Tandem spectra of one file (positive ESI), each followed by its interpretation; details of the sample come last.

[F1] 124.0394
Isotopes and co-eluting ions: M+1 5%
{56.0867, 64}
{60.9223, 56}
{67.0546, 73}
{69.0118, 59}
{78.0341, 96} = C5H4N+ loss of CH2O2
{80.0498, 484} = C5H6N+ loss of CO2
{96.0448, 305} = C5H6NO+ loss of CO
{97.9241, 54}
{124.0398, 1000} = C6H6NO2+ (precursor)
Identity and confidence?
Tentatively nicotinic acid, O=C(O)c1cccnc1 or a related isomer (C6H5NO2, [M+H]+). Confidence 0.68. RT = 98 s CE 35.
Chance of each structure for C6H5NO2 [M+H]+: nicotinic acid, O=C(O)c1cccnc1: 0.43; other: 0.57

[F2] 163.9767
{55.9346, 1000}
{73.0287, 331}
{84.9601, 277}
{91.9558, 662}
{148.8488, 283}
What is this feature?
Reads as inorganic or metal-containing ion. Confidence 0.80. RT = 93 s CE 35.

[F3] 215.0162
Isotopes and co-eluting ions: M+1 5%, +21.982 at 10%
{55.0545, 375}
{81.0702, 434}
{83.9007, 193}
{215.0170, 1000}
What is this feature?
Tentative composition C6H8NaO7+. Another ion of the same compound would help confirm this. RT = 94 s CE 35.

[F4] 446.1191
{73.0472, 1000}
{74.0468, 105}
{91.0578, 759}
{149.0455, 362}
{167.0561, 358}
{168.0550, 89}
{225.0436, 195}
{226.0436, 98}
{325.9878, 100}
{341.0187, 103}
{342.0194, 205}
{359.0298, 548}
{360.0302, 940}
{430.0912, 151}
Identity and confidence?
Reads as siloxane background ion. Confidence 0.95. RT = 92 s CE 35.

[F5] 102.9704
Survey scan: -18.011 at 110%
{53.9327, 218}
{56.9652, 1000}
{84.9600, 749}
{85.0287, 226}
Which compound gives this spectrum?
Reads as inorganic or metal-containing ion. Confidence 0.65. RT = 101 s CE 35.

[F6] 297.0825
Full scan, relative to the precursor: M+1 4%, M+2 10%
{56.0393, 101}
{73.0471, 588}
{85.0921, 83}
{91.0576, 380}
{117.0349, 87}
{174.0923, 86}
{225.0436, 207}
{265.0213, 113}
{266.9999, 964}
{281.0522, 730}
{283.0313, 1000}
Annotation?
Reads as iron adduct ion (FeC10H25O4S+). Confidence 0.68. RT = 92 s CE 35.

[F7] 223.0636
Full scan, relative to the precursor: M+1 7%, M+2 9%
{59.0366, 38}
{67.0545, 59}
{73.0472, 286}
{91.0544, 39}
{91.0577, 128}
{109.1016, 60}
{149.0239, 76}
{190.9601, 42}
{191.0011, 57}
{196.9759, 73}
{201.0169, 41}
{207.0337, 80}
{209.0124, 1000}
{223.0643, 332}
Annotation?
Reads as metal adduct ion. Confidence 0.55. RT = 92 s CE 35.

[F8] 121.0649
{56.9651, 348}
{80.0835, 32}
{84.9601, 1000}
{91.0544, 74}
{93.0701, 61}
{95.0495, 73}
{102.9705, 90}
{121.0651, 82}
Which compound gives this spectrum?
Tentative composition C8H9O+. The call may need more than this one scan. Some main peaks are unassigned, so the spectrum may be mixed. The spectrum may be mixed. RT = 100 s CE 35.

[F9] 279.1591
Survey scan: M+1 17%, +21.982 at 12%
{57.0702, 113} = C4H9+
{121.0288, 45} = C7H5O2+ loss of C9H18O2
{149.0239, 1000} = C8H5O3+ loss of C8H18O
{184.7766, 21}
{219.0571, 54}
Identity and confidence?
[M+H]+ of C16H22O4; probably Dibutyl phthalate, CCCCOC(=O)c1ccccc1C(=O)OCCCC or a near isomer. Likely class: Benzene and substituted derivatives. Confidence 0.82. RT = 101 s CE 35.
Chance of each structure for C16H22O4 [M+H]+: Dibutyl phthalate, CCCCOC(=O)c1ccccc1C(=O)OCCCC: 0.82; Diisobutyl phthalate, CC(C)COC(=O)c1ccccc1C(=O)OCC(C)C: 0.06; other: 0.12

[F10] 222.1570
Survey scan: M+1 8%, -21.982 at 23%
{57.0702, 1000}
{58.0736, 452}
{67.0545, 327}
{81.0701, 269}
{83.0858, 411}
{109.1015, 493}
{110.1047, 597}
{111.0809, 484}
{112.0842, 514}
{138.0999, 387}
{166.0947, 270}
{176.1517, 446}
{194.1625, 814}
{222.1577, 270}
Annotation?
Composition C14H21O2+; not identified further. What was isolated is the M+1 isotope of that ion. RT = 100 s CE 35.

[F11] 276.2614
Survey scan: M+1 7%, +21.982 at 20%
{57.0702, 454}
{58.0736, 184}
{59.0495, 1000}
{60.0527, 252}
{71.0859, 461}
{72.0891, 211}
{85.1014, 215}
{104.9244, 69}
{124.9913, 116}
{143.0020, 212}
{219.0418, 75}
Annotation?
Ion C16H35O3+, likely [M+H]+ of C16H34O3; structure open. What was isolated is the M+1 isotope of that ion. Confidence 0.92. RT = 99 s CE 35.

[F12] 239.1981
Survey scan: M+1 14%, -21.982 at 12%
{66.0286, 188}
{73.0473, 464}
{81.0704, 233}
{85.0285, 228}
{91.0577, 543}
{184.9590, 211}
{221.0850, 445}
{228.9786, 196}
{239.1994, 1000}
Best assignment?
Reads as siloxane background ion. Confidence 0.95. RT = 97 s CE 35.

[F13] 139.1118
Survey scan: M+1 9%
{55.0546, 114} = C4H7+ loss of C5H8O
{56.9650, 103}
{69.0339, 1000} = C4H5O+ loss of C5H10
{69.0701, 84} = C5H9+ loss of C4H6O
{79.0544, 89} = C6H7+ loss of C3H8O
{81.0701, 83} = C6H9+ loss of C3H6O
{83.0496, 161} = C5H7O+ loss of C4H8
{84.9601, 553}
{93.0701, 105} = C7H9+ loss of C2H6O
{97.0078, 89}
{97.0652, 123} = C6H9O+ loss of C3H6
{111.0236, 103}
{121.1015, 91} = C9H13+ loss of H2O
{139.1123, 805} = C9H15O+ (precursor)
Identity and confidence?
Ion C9H15O+, likely [M+H]+ of C9H14O; structure open. Likely class: Organooxygen compounds. Confidence 0.84. RT = 94 s CE 35.
Chance of each structure for C9H14O [M+H]+: Isophorone, CC1=CC(=O)CC(C)(C)C1: 0.49; 3,4,5-trimethylcyclohex-2-en-1-one, CC1=CC(=O)CC(C)C1C: 0.09; 3,5-dimethylcyclohept-2-en-1-one, CC1=CC(=O)CCC(C)C1: 0.05; 5-ethyl-3-methylcyclohex-2-en-1-one, CCC1CC(=O)C=C(C)C1: 0.05; other: 0.32

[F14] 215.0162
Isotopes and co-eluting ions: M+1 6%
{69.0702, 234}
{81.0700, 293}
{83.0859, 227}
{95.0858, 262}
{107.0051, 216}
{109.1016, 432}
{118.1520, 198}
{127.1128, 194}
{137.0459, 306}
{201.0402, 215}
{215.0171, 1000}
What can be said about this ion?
Tentative composition C6H8NaO7+. Another ion of the same compound would help confirm this. Some main peaks are unassigned, so the spectrum may be mixed. RT = 99 s CE 35.

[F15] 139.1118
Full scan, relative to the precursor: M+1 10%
{55.0544, 98} = C4H7+ loss of C5H8O
{56.9652, 118}
{69.0339, 1000} = C4H5O+ loss of C5H10
{69.0701, 85} = C5H9+ loss of C4H6O
{79.0545, 96} = C6H7+ loss of C3H8O
{83.0495, 143} = C5H7O+ loss of C4H8
{84.9602, 594}
{93.0701, 102} = C7H9+ loss of C2H6O
{95.0857, 80} = C7H11+ loss of C2H4O
{97.0079, 116}
{97.0653, 127} = C6H9O+ loss of C3H6
{111.0240, 155}
{121.1014, 115} = C9H13+ loss of H2O
{139.1123, 868} = C9H15O+ (precursor)
Identity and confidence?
Ion C9H15O+, likely [M+H]+ of C9H14O; structure open. Likely class: Organooxygen compounds. Confidence 0.84. RT = 99 s CE 35.
Chance of each structure for C9H14O [M+H]+: Isophorone, CC1=CC(=O)CC(C)(C)C1: 0.49; 3,4,5-trimethylcyclohex-2-en-1-one, CC1=CC(=O)CC(C)C1C: 0.09; 3,5-dimethylcyclohept-2-en-1-one, CC1=CC(=O)CCC(C)C1: 0.05; 5-ethyl-3-methylcyclohex-2-en-1-one, CCC1CC(=O)C=C(C)C1: 0.05; other: 0.32

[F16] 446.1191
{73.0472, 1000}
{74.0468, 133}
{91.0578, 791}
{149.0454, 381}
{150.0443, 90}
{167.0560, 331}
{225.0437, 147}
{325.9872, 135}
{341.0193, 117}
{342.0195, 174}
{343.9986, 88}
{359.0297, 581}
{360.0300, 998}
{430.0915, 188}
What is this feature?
Reads as siloxane background ion. Confidence 0.95. RT = 97 s CE 35.

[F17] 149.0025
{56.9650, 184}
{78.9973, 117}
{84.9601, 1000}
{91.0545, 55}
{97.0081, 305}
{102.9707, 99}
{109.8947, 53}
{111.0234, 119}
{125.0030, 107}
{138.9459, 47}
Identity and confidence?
Reads as calcium adduct ion (CaC5H5N2O+). Confidence 0.70. The spectrum may be mixed. RT = 96 s CE 35.

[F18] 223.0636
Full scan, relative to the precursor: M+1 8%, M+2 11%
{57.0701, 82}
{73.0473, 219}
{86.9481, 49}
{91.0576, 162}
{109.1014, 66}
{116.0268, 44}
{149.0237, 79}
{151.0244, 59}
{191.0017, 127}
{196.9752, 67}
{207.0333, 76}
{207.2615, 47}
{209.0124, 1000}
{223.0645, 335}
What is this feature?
Reads as metal adduct ion. Confidence 0.55. RT = 97 s CE 35.

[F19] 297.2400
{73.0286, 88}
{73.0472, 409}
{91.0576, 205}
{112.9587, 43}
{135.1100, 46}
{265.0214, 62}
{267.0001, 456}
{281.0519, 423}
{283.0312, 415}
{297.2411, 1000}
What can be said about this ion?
Composition C16H34NaO3+; not identified further. Another ion of the same compound would help confirm this. Some main peaks are unassigned, so the spectrum may be mixed. The spectrum may be mixed. RT = 101 s CE 35.

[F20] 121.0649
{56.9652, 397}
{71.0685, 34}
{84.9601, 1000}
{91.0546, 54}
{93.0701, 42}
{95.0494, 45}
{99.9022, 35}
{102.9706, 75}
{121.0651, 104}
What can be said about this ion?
Composition C8H9O+; not identified further. May be an in-source fragment. Some main peaks are unassigned, so the spectrum may be mixed. The spectrum may be mixed. RT = 94 s CE 35.

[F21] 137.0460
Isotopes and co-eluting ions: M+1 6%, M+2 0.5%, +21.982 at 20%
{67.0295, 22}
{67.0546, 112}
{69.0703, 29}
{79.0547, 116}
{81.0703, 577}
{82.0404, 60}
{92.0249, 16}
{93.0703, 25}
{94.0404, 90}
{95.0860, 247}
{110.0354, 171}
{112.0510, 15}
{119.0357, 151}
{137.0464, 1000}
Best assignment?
[M+H]+ of C5H4N4O; best candidate, uncertain: Hypoxanthine, Oc1ncnc2nc[nH]c12. RT = 100 s CE 35.

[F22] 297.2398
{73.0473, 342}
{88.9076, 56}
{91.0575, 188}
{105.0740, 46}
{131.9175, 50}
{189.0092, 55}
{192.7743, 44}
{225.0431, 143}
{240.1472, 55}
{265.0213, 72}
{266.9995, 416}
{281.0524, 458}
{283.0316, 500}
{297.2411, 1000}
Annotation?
Composition C16H34NaO3+; not identified further. Another ion of the same compound would help confirm this. Some main peaks are unassigned, so the spectrum may be mixed. The spectrum may be mixed. RT = 95 s CE 35.

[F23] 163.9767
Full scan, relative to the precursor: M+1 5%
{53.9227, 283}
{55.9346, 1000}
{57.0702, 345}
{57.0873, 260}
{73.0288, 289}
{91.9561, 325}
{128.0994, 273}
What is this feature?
Reads as inorganic or metal-containing ion. Confidence 0.80. RT = 98 s CE 35.

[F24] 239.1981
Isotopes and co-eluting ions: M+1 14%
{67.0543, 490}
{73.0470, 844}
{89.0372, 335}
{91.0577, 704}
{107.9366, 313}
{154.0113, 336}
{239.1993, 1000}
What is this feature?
Reads as siloxane background ion. A better scan would help confirm this. Confidence 0.93. RT = 92 s CE 35.

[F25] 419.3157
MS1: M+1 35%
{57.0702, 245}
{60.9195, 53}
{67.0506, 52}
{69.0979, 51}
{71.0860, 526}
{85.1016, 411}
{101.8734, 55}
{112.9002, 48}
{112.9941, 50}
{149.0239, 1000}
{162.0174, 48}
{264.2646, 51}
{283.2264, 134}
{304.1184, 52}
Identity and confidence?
Formula candidates: C26H43O4+ 0.79. The first would be C26H42O4 as [M+H]+. Under C26H43O4+: peaks explained: 149.0239 C8H5O3+, 85.1016 C6H13+, 71.0860 C5H11+, 57.0702 C4H9+. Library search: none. RT = 101 s CE 35.

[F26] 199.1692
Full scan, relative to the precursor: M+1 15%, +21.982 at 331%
{55.0546, 162} = C4H7+ loss of C8H16O2
{57.0701, 50} = C4H9+ loss of C8H14O2
{67.0545, 51} = C5H7+ loss of C7H16O2
{69.0703, 1000} = C5H9+ loss of C7H14O2
{71.0495, 29}
{72.0790, 24}
{74.0966, 70}
{81.0702, 29}
{83.0858, 56} = C6H11+ loss of C6H12O2
{93.0703, 34}
{111.1173, 285} = C8H15+ loss of C4H8O2
{125.9951, 26}
{168.9746, 34}
{181.8136, 26}
Annotation?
Ion C12H23O2+, likely [M+H]+ of C12H22O2; structure open. Confidence 0.88. RT = 95 s CE 35.

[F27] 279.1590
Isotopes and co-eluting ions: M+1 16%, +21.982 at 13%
{55.0649, 19}
{57.0702, 81} = C4H9+
{59.0494, 33}
{101.1310, 21}
{102.1140, 17}
{103.0756, 18}
{121.0287, 34}
{149.0239, 1000} = C8H5O3+ loss of C8H18O
{201.0473, 16}
{219.0576, 54}
Identity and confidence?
[M+H]+ of C16H22O4; probably Dibutyl phthalate, CCCCOC(=O)c1ccccc1C(=O)OCCCC or a near isomer. Confidence 0.82. RT = 96 s CE 35.
Chance of each structure for C16H22O4 [M+H]+: Dibutyl phthalate, CCCCOC(=O)c1ccccc1C(=O)OCCCC: 0.82; Diisobutyl phthalate, CC(C)COC(=O)c1ccccc1C(=O)OCC(C)C: 0.06; other: 0.12

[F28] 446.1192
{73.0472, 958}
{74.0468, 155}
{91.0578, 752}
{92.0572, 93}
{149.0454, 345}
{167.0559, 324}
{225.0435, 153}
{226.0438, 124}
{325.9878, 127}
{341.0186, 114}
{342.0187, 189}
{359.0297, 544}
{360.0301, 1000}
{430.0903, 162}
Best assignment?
Reads as siloxane background ion. Confidence 0.95. RT = 102 s CE 35.

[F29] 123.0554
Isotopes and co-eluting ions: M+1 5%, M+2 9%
{53.0388, 94} = C4H5+ loss of C2H2N2O
{60.9157, 51}
{62.0316, 50}
{68.9822, 58}
{70.9583, 56}
{78.0343, 63} = C5H4N+ loss of CH3NO
{80.0499, 708} = C5H6N+ loss of HNCO
{81.0701, 172}
{86.9930, 193}
{96.0447, 233} = C5H6NO+ loss of HCN
{105.0039, 251}
{118.1540, 61}
{123.0558, 1000} = C6H7N2O+ (precursor)
Identity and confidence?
[M+H]+ of C6H6N2O, probably Nicotinamide, NC(=O)c1cccnc1. Likely class: Pyridines and derivatives. Confidence 0.83. RT = 97 s CE 35.
Chance of each structure for C6H6N2O [M+H]+: Nicotinamide, NC(=O)c1cccnc1: 0.83; other: 0.17

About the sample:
Sample origin: Vibrio cholerae
Instrument: Thermo Fusion Orbitrap
Sample metadata: method: rp pos; material: bacterial cells; strain: N16961 background; sample source: Bacterial origin; factor: mutanat
Data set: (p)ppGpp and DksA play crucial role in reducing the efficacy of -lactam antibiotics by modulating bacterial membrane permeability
